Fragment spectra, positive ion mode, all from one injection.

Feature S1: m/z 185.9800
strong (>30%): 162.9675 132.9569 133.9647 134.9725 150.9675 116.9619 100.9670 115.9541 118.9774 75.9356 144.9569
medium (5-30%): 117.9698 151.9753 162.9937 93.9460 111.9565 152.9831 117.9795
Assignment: Reads as inorganic or metal-containing ion. tR 0.6 min.

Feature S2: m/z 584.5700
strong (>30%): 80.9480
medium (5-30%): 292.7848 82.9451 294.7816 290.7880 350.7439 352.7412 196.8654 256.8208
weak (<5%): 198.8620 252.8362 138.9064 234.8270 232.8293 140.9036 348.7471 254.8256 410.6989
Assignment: Reads as inorganic or metal-containing ion. tR 0.6 min.

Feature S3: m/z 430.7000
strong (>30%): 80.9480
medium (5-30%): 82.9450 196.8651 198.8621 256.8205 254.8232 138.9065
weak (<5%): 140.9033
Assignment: Reads as inorganic or metal-containing ion. tR 0.7 min.

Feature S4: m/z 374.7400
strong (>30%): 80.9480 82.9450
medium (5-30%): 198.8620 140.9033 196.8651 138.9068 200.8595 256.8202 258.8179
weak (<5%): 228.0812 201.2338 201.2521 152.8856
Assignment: Reads as inorganic or metal-containing ion. tR 0.7 min.

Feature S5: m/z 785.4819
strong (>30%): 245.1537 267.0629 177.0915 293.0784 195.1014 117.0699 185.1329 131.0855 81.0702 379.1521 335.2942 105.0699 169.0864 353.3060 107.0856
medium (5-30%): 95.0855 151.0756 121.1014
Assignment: Fragments with one fitting formula: 169.0864 C9H13O3+, 131.0855 C10H11+, 121.1014 C9H13+, 117.0699 C9H9+, 107.0856 C8H11+, 105.0699 C8H9+, 95.0855 C7H11+, 81.0702 C6H9+. tR 6.7 min.

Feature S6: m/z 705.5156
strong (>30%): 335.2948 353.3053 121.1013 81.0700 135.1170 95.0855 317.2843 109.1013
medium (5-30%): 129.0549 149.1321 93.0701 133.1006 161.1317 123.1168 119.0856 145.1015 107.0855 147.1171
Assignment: Formula candidates: C38H73O11+ (96% of fragment height). The first would be C38H72O11 as [M+H]+. If C38H73O11+: main product ions: 353.3053 C22H41O3+, 335.2948 C22H39O2+, 317.2843 C22H37O+, 161.1317 C12H17+, 149.1321 C11H17+, 147.1171 C11H15+, 145.1015 C11H13+, 135.1170 C10H15+, 133.1006 C10H13+, 129.0549 C6H9O3+, 123.1168 C9H15+, 121.1013 C9H13+, 119.0856 C9H11+, 109.1013 C8H13+, 107.0855 C8H11+, 95.0855 C7H11+, 93.0701 C7H9+, 81.0700 C6H9+. tR 7.2 min.

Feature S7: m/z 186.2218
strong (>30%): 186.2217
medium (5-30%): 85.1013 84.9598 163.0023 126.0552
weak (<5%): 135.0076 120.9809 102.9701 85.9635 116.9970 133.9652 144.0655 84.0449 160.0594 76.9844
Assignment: The ion is C12H28N+. tR 8.9 min.

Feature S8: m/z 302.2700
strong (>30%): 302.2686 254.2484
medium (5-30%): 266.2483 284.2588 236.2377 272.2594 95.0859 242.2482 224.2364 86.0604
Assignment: Best ion formula, uncertain: C17H36NO3+. tR 9.4 min.
Peaks:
- m/z 302.2686 C17H36NO3+ (precursor)
- m/z 284.2588 C17H34NO2+
- m/z 272.2594 C16H34NO2+
- m/z 266.2483 C17H32NO+
- m/z 254.2484 C16H32NO+
- m/z 242.2482 C15H32NO+
- m/z 236.2377 C16H30N+
- m/z 95.0859 C7H11+
- m/z 86.0604 C4H8NO+

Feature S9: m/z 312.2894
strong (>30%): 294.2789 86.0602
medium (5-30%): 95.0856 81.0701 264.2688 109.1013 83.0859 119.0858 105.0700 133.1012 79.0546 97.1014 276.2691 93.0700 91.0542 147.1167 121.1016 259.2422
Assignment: Tentatively the lipid SPB 19:2;O2 (C19H37NO2, [M+H]+). tR 9.8 min.
Peaks:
- m/z 294.2789 C19H36NO+
- m/z 276.2691 C19H34N+
- m/z 264.2688 C18H34N+
- m/z 259.2422 C19H31+
- m/z 147.1167 C11H15+
- m/z 133.1012 C10H13+
- m/z 121.1016 C9H13+
- m/z 119.0858 C9H11+
- m/z 109.1013 C8H13+
- m/z 105.0700 C8H9+
- m/z 97.1014 C7H13+
- m/z 95.0856 C7H11+
- m/z 93.0700 C7H9+
- m/z 91.0542 C7H7+
- m/z 86.0602 C4H8NO+
- m/z 83.0859 C6H11+
- m/z 81.0701 C6H9+
- m/z 79.0546 C6H7+

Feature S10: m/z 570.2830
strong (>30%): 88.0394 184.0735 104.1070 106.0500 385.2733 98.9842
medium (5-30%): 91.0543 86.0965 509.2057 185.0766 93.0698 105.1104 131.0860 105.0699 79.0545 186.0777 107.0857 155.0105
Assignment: Tentatively the lipid LPS 22:6 (C28H44NO9P, [M+H]+). tR 10.0 min.
Peaks:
- m/z 184.0735 C5H15NO4P+
- m/z 155.0105 C3H8O5P+
- m/z 131.0860 C10H11+
- m/z 107.0857 C8H11+
- m/z 106.0500 C3H8NO3+
- m/z 105.0699 C8H9+
- m/z 104.1070 C5H14NO+
- m/z 98.9842 H4O4P+
- m/z 93.0698 C7H9+
- m/z 91.0543 C7H7+
- m/z 88.0394 C3H6NO2+
- m/z 86.0965 C5H12N+
- m/z 79.0545 C6H7+

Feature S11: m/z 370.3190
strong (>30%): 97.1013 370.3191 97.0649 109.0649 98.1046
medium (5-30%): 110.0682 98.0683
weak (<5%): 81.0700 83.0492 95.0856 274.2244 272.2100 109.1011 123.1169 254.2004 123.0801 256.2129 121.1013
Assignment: C26H41O+; most likely C26H40O as [M+H]+. No structure assigned. The selected precursor is its M+1 isotope peak. tR 10.1 min.

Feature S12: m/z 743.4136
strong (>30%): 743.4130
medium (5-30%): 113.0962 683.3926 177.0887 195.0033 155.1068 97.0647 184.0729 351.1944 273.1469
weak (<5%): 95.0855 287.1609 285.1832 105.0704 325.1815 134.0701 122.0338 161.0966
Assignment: Losses from the precursor: C2H4O2 to 683.3926. Fragments with one fitting formula: 155.1068 C9H15O2+, 113.0962 C7H13O+, 105.0704 C8H9+, 97.0647 C6H9O+, 95.0855 C7H11+. Formula candidates: C43H60NaO9+ (87% of fragment height). tR 10.4 min.

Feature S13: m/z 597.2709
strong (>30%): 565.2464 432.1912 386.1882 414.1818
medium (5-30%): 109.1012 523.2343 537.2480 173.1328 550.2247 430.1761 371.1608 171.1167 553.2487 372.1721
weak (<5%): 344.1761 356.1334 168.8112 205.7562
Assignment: Losses from the precursor: CH4O to 565.2464. Fragments with one fitting formula: 173.1328 C13H17+, 171.1167 C13H15+, 109.1012 C8H13+. tR 10.4 min.

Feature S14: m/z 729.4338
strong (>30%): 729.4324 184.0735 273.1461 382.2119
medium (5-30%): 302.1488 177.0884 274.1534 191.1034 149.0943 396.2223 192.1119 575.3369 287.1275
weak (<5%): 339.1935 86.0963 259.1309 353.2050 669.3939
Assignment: Fragments with one fitting formula: 86.0963 C5H12N+. tR 10.5 min.

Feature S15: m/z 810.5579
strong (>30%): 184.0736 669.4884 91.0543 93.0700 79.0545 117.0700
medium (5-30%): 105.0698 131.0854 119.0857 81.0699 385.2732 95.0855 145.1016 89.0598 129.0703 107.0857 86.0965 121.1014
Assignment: Fragments with one fitting formula: 145.1016 C11H13+, 131.0854 C10H11+, 129.0703 C10H9+, 121.1014 C9H13+, 119.0857 C9H11+, 117.0700 C9H9+, 107.0857 C8H11+, 105.0698 C8H9+, 95.0855 C7H11+, 93.0700 C7H9+, 91.0543 C7H7+, 89.0598 C4H9O2+, 86.0965 C5H12N+, 81.0699 C6H9+, 79.0545 C6H7+. Commonly read as 91.0543 (benzyl or tropylium), 89.0598 (polyethylene glycol unit), though other structures fit. tR 10.6 min.

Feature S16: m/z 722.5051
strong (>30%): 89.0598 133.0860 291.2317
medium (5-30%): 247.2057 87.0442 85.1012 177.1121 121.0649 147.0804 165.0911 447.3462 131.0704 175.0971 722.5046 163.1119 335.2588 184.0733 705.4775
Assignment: Tentatively CCCCCCCCCc1ccc(OCCOCCOCCOCCOCCOCCOCCOCCOCCOCCOCCO)cc1 or a related isomer (C37H68O12, [M+NH4]+). Likely class: Phenol ethers. tR 10.6 min.
Chance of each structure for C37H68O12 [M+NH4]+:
- CCCCCCCCCc1ccc(OCCOCCOCCOCCOCCOCCOCCOCCOCCOCCOCCO)cc1 (34%)
- CCCCCCC(C)(C)c1ccc(OCCOCCOCCOCCOCCOCCOCCOCCOCCOCCOCCO)cc1 (9%)
- CCC(C)CCC(CC)c1ccc(OCCOCCOCCOCCOCCOCCOCCOCCOCCOCCOCCO)cc1 (4%)
- not listed (53%)
Peaks:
- m/z 722.5046 C37H72NO12+ (precursor)
- m/z 705.4775 C37H69O12+
- m/z 335.2588 C21H35O3+
- m/z 291.2317 C19H31O2+
- m/z 247.2057 C17H27O+
- m/z 177.1121 C8H17O4+
- m/z 175.0971 C8H15O4+
- m/z 165.0911 C10H13O2+
- m/z 163.1119 C11H15O+
- m/z 147.0804 C10H11O+
- m/z 133.0860 C6H13O3+
- m/z 131.0704 C6H11O3+
- m/z 121.0649 C8H9O+
- m/z 89.0598 C4H9O2+
- m/z 87.0442 C4H7O2+
- m/z 85.1012 C6H13+

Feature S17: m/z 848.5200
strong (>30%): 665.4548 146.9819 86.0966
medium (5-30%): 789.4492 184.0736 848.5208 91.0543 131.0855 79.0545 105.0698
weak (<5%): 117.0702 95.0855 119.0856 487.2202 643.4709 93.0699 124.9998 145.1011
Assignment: C48H76NNaO8P+; most likely C48H76NO8P as [M+Na]+. No structure assigned. Likely class: Glycerophospholipids. tR 10.6 min.
Peaks:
- m/z 848.5208 C48H76NNaO8P+ (precursor)
- m/z 789.4492 C45H67NaO8P+
- m/z 146.9819 C2H5NaO4P+
- m/z 131.0855 C10H11+
- m/z 117.0702 C9H9+
- m/z 105.0698 C8H9+
- m/z 91.0543 C7H7+
- m/z 86.0966 C5H12N+
- m/z 79.0545 C6H7+

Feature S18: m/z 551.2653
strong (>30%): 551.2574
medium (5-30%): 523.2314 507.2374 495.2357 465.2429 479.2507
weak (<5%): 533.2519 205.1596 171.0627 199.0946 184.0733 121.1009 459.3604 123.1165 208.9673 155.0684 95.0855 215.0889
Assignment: Fragments with one fitting formula: 123.1165 C9H15+, 121.1009 C9H13+, 95.0855 C7H11+. tR 10.6 min.

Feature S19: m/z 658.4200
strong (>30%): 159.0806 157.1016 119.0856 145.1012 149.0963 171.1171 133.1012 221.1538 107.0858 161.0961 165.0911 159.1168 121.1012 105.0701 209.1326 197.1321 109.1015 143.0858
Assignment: Fragments with one fitting formula: 171.1171 C13H15+, 159.1168 C12H15+, 157.1016 C12H13+, 149.0963 C10H13O+, 145.1012 C11H13+, 143.0858 C11H11+, 133.1012 C10H13+, 121.1012 C9H13+, 119.0856 C9H11+, 109.1015 C8H13+, 107.0858 C8H11+, 105.0701 C8H9+. tR 10.7 min.

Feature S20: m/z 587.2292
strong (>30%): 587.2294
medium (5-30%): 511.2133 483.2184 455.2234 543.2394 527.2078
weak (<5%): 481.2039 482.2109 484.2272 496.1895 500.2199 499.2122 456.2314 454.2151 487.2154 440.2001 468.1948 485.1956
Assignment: C35H31N4O5+; most likely C35H30N4O5 as [M+H]+. No structure assigned. Likely class: Tetrapyrroles and derivatives. tR 10.7 min.
Chance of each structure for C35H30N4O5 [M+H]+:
- C=CC1=C(C)c2cc3[nH]c(c(C=CC(=O)O)c3C)c3c4nc(cc5[nH]c(cc1n2)c(C)c5C=C)C(C)=C4C(=O)C3C(=O)OC (30%)
- not listed (70%)
Peaks:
- m/z 587.2294 C35H31N4O5+ (precursor)
- m/z 543.2394 C34H31N4O3+
- m/z 527.2078 C33H27N4O3+
- m/z 511.2133 C33H27N4O2+
- m/z 499.2122 C32H27N4O2+
- m/z 484.2272 C34H30NO2+
- m/z 482.2109 C34H28NO2+
- m/z 456.2314 C33H30NO+
- m/z 440.2001 C32H26NO+

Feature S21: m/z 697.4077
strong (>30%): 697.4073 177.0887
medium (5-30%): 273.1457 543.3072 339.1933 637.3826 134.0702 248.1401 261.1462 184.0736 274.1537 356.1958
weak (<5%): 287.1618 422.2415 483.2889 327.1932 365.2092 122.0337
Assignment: Formula candidates: C42H58NaO7+ (94% of fragment height). tR 10.7 min.

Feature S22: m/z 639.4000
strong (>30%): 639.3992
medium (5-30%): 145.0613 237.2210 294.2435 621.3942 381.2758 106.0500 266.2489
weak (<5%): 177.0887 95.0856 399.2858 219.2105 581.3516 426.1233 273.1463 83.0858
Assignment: Best ion formula, uncertain: C40H56NaO5+. This ion alone may not settle the call. tR 10.8 min.

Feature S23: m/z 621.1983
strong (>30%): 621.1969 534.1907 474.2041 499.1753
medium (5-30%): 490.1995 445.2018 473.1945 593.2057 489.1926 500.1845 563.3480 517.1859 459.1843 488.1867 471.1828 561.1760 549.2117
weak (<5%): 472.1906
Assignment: Losses from the precursor: CO to 593.2057. Formula candidates: C28H38NaO12S+ (95% of fragment height). tR 10.8 min.

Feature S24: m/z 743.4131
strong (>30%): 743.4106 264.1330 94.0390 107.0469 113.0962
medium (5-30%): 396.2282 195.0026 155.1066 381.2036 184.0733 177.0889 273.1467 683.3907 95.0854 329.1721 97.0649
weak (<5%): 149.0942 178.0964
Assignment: Losses from the precursor: C2H4O2 to 683.3907. Fragments with one fitting formula: 155.1066 C9H15O2+, 113.0962 C7H13O+, 97.0649 C6H9O+, 95.0854 C7H11+. Formula candidates: C43H60NaO9+ (92% of fragment height). tR 10.8 min.

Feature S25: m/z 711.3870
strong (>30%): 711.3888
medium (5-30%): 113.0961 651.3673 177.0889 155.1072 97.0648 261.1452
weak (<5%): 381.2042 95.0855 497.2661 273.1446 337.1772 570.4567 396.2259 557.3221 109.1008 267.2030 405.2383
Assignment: Losses from the precursor: C2H4O2 to 651.3673. Fragments with one fitting formula: 155.1072 C9H15O2+, 113.0961 C7H13O+, 109.1008 C8H13+, 97.0648 C6H9O+, 95.0855 C7H11+. tR 10.9 min.

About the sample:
Source given for the study: environmental samples
Instrument: Q Exactive
Method: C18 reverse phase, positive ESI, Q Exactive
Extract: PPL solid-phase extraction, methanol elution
Material: seawater dissolved organic matter
Study: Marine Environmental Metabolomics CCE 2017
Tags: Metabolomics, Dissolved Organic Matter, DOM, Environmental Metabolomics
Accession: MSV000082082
